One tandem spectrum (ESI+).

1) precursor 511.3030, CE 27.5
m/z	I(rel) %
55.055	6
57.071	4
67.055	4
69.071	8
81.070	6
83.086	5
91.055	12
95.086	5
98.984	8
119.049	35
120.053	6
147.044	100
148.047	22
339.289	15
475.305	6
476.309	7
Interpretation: Ion formula probably C29H44NaO6+. (p = 0.58).
Peaks: 55.055 C4H7+; 57.071 C4H9+; 67.055 C5H7+; 69.071 C5H9+; 81.070 C6H9+; 83.086 C6H11+; 91.055 C7H7+; 95.086 C7H11+; 119.049 C8H7O+; 147.044 C9H7O2+; 339.289 C21H39O3+

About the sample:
Species named by the depositors: Cycas revoluta
Mass spectrometer: Q Exactive
Data set: Reference metabolome of Cycas revoluta, several tissues, redundant spectra removed
